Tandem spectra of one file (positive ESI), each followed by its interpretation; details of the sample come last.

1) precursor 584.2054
m/z 147.0569; 442 = C5H11N2OS+ | 149.0723; 205 = C5H13N2OS+ | 177.0303; 300 | 231.0394; 376 = C11H7N2O4+ | 293.0975; 147 | 325.1002; 999 | 326.1015; 222 | 437.1542; 202 | 454.1418; 404 | 566.1903; 218 = C21H36N5O9S2+ loss of H2O.
ID: Ion formula probably C21H38N5O10S2+. Eluted at 1.7 min.

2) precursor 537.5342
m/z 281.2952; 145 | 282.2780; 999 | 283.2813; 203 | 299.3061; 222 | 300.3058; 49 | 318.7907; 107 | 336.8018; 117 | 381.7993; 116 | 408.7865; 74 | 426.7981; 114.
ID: [M+H]+ of C34H68N2O2; a weak lead is N-[2-(hexadecanoylamino)ethyl]hexadecanamide, CCCCCCCCCCCCCCCC(=O)NCCNC(=O)CCCCCCCCCCCCCCC or something close to it. Eluted at 11.3 min.

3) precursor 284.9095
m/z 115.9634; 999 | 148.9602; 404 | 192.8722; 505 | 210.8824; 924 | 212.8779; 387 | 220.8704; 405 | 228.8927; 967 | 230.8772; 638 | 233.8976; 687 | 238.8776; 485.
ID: Likely inorganic or metal-containing ion. Eluted at 11.2 min.

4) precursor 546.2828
m/z 88.0388; 59 = C3H6NO2+ | 98.9843; 81 = H4O4P+ | 173.0203; 153 = C3H10O6P+ | 184.0723; 999 = C5H15NO4P+ | 203.1778; 67 = C15H23+ | 269.2241; 63 = C20H29+ | 287.2359; 58 = C20H31O+ | 361.2732; 254 = C23H37O3+ | 362.2756; 77 | 374.2677; 57 = C23H36NO3+.
ID: Tentatively the lipid LPS 20:4 (C26H44NO9P, [M+H]+). Eluted at 6.2 min.

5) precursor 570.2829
m/z 119.0826; 57 | 131.0835; 89 | 155.0090; 81 = C3H8O5P+ | 173.0205; 91 = C3H10O6P+ | 184.0726; 999 = C5H15NO4P+ | 185.0724; 57 | 385.2715; 208 = C25H37O3+ | 386.2743; 67 | 481.2313; 148 = C25H38O7P+ loss of C3H7NO2 | 482.2378; 73.
ID: Likely the lipid LPS 22:6 (C28H44NO9P, [M+H]+). Eluted at 6.2 min.

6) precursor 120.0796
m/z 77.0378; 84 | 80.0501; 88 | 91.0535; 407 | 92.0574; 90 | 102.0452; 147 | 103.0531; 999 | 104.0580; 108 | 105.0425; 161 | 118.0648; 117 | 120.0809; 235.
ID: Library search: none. No confident formula. Losses from the precursor: NH3 to 103.0531. Small ions: 118.0648 C8H8N+, 103.0531 C8H7+, 91.0535 C7H7+, 77.0378 C6H5+. Eluted at 0.5 min.

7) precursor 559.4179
m/z 177.0868; 999 = C7H9N6+ | 178.0915; 79 | 193.1185; 136 = C8H13N6+ | 207.0998; 109 = C12H15O3+ | 223.1292; 82 = C9H15N6O+ | 253.1423; 105 | 295.1881; 141 | 337.2316; 51 = C15H33N2O6+ | 367.2433; 65 | 413.2879; 167.
ID: Ion formula probably C27H55N6O6+. Eluted at 9.1 min.
Chance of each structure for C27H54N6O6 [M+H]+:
- CC(C)OCN(COC(C)C)c1nc(N(COC(C)C)COC(C)C)nc(N(COC(C)C)COC(C)C)n1, p=0.45
- something else, p=0.55

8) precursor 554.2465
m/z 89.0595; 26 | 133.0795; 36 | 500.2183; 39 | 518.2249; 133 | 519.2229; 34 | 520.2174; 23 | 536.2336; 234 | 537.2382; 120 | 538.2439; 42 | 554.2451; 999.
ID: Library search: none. No confident formula. Losses from the precursor: H2O to 536.2336. Small ions: 89.0595 C4H9O2+. Eluted at 4.0 min.

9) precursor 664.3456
m/z 122.0586; 170 = C7H8NO+ | 140.0683; 238 | 188.0897; 453 = C8H14NO4+ | 286.9890; 337 | 361.2738; 999 = C26H35N+• | 362.2754; 277 | 485.2046; 536 | 562.2924; 152 = C23H49NO12P+ | 580.3016; 582 = C30H47NO8P+ loss of CH8O4 | 581.3049; 170.
ID: Likely formula C31H54NO12P ([M+H]+, ion C31H55NO12P+). Eluted at 6.2 min.
Chance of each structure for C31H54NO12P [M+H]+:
- CCCCCC=CCC=CCC=CCC=CCCCC(=O)OC(CO)COP(=O)(O)OCCNCC1(O)OCC(O)C(O)C1O (in silico), p=0.13
- CCCCCC=CCC=CCC=CCC=CCCCC(=O)OCC(O)COP(=O)(O)OCCNCC1(O)OCC(O)C(O)C1O (in silico), p=0.06
- something else, p=0.81

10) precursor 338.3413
m/z 83.0854; 864 = C6H11+ | 95.0851; 602 = C7H11+ | 97.1005; 999 = C7H13+ | 100.0750; 618 = C5H10NO+ | 109.1002; 535 = C8H13+ | 114.0902; 674 = C6H12NO+ | 121.0999; 684 = C9H13+ | 135.1152; 880 = C10H15+ | 149.1310; 595 = C11H17+ | 338.3401; 864 = C22H44NO+ precursor.
ID: Likely formula C22H43NO ([M+H]+, ion C22H44NO+). Class: Fatty Acyls. Eluted at 9.2 min.

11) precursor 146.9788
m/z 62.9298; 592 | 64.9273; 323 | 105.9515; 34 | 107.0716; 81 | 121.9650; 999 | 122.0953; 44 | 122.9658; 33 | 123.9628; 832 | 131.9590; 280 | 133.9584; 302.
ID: Likely inorganic or metal-containing ion. Eluted at 12.1 min.

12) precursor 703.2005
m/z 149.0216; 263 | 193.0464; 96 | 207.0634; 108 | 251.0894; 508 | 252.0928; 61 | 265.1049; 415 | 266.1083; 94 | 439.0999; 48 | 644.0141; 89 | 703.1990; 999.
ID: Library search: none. Ranked ion formulas (unconfirmed): C35H36NaO14+ (87% of fragment height). Eluted at 5.7 min.

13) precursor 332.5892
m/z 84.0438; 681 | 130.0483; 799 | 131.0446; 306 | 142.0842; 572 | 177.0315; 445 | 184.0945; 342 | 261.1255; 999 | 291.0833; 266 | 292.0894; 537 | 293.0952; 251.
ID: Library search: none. No confident formula. Small ions: 130.0483 C5H8NO3+, 84.0438 C4H6NO+. Eluted at 0.7 min.

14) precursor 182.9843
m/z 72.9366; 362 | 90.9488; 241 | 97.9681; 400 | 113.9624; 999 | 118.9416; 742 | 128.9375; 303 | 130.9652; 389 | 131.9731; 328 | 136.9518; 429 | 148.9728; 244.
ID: Likely inorganic or metal-containing ion. Eluted at 12.4 min.

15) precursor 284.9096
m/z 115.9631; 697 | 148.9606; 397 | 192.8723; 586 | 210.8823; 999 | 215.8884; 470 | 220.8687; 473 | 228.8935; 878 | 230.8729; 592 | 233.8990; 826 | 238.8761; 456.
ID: Likely inorganic or metal-containing ion. Eluted at 10.7 min.

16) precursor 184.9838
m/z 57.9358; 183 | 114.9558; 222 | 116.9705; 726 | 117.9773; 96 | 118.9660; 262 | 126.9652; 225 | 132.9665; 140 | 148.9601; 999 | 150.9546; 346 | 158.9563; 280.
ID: Likely inorganic or metal-containing ion. Eluted at 11.9 min.

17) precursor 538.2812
m/z 148.0022; 999 | 149.9976; 49 = C5H5NNaOS+ | 395.2569; 40 | 413.2651; 57 | 484.2477; 149 | 502.2592; 242 | 503.2620; 82 | 520.2692; 114 = C26H43NNaO6S+ loss of H2O | 536.2380; 60 | 538.2787; 74 = C26H45NNaO7S+ precursor.
ID: Likely formula C26H45NO7S ([M+Na]+, ion C26H45NNaO7S+). Eluted at 4.0 min.
Chance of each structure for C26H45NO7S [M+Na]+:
- taurohyocholic acid, CC(CCC(=O)NCCS(=O)(=O)O)C1CCC2C3C(O)C(O)C4CC(O)CCC4(C)C3CCC12C, p=0.30
- CC(CCC(=O)NCCS(=O)(=O)O)C1CCC2C3C(O)CC4CC(O)CCC4(C)C3C(O)CC12C, p=0.04
- CC(CCC(=O)NCCS(=O)(=O)O)C1CCC2C3CC(O)C4CC(O)CCC4(C)C3CC(O)C12C, p=0.04
- something else, p=0.62

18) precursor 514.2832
m/z 126.0207; 284 = C2H8NO3S+ | 227.1418; 299 = C16H19O+ | 253.1575; 194 = C18H21O+ | 317.2246; 279 = C24H29+ | 335.2358; 999 = C24H31O+ | 336.2403; 250 | 353.2466; 499 | 354.2495; 143 | 460.2514; 369 | 478.2611; 312 = C26H40NO5S+ loss of 2 H2O.
ID: [M+H]+ of C26H43NO7S, probably 7-oxo-taurodeoxycholate, CC(CCC(=O)NCCS(=O)(=O)O)C1CCC2C3C(=O)CC4CC(O)CCC4(C)C3CC(O)C12C. Class: Steroids and steroid derivatives. Eluted at 4.1 min.
Chance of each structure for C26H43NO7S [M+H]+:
- 7-oxo-taurodeoxycholate, CC(CCC(=O)NCCS(=O)(=O)O)C1CCC2C3C(=O)CC4CC(O)CCC4(C)C3CC(O)C12C, p=0.70
- something else, p=0.30

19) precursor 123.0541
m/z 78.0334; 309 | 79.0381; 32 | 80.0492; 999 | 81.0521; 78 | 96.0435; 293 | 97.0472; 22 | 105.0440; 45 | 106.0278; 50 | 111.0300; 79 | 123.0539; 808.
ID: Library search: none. No confident formula. Losses from the precursor: HCN to 96.0435. Small ions: 80.0492 C5H6N+, 78.0334 C5H4N+. Eluted at 0.3 min.

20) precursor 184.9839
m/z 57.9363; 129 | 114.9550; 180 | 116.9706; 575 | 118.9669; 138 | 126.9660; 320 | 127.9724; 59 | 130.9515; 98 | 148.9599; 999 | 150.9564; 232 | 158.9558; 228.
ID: Likely inorganic or metal-containing ion. Eluted at 10.8 min.

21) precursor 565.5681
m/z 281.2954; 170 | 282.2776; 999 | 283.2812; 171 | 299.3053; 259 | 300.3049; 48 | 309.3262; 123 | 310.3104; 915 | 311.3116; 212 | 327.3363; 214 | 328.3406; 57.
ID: Ion formula probably C36H73N2O2+. The call may need more than this one scan. Eluted at 9.4 min.

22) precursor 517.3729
m/z 177.0865; 999 | 178.0892; 99 | 193.1195; 71 | 207.0975; 279 = C8H11N6O+ | 208.0973; 48 | 221.1131; 37 | 223.1291; 111 = C9H15N6O+ | 253.1388; 121 | 295.1859; 45 = C12H27N2O6+ | 371.2352; 110 = C16H31N6O4+.
ID: Ion formula probably C24H49N6O6+. Eluted at 8.2 min.
Chance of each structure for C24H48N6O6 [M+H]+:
- CCCCOCN(COC)c1nc(N(COC)COCCCC)nc(N(COC)COCCCC)n1, p=0.16
- something else, p=0.84

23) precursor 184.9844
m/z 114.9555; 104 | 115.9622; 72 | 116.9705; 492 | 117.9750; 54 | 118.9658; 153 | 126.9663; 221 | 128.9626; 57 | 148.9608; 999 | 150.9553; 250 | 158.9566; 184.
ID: Likely inorganic or metal-containing ion. Eluted at 11.3 min.

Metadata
Sample origin: Mus musculus
MS platform: impact
Sample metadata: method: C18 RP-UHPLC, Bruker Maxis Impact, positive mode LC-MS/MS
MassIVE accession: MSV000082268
